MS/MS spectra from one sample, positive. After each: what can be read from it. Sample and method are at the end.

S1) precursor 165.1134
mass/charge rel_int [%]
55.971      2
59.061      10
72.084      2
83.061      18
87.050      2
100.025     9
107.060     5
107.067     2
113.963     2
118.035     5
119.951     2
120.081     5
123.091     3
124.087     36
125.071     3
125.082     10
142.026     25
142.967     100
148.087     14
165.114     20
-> The ion is C8H13N4+. Some main peaks are unassigned, so the spectrum may be mixed. tR 5.8 min.

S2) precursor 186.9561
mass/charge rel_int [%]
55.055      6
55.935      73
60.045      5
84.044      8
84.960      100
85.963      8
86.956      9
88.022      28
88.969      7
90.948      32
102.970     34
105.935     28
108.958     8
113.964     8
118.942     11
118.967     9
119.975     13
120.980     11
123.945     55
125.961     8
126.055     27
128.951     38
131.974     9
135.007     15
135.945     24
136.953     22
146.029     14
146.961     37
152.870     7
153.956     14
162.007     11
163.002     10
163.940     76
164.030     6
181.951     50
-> Reads as inorganic or metal-containing ion. (p = 0.80). tR 3.2 min.

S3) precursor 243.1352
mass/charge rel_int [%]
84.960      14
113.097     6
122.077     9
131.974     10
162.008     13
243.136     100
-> Tentative composition C14H20NaO2+. tR 6.0 min.

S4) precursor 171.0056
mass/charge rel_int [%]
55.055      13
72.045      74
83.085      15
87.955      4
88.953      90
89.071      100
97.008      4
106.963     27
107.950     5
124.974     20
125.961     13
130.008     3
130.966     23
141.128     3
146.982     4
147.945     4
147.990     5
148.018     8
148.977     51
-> Tentative composition C8H4NaO3+. This ion alone may not settle the call. Some main peaks are unassigned, so the spectrum may be mixed. tR 5.0 min.

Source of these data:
Species: Rattus norvegicus
MS platform: maXis
Study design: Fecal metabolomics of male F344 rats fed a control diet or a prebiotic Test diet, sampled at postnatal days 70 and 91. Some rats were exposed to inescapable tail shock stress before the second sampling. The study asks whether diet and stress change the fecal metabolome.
Sample metadata: material: feces; method: C18 reverse-phase LC-MS/MS, positive polarity
Study: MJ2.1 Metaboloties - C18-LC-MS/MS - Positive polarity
Keywords: MJ2.1 metabolites
Accession: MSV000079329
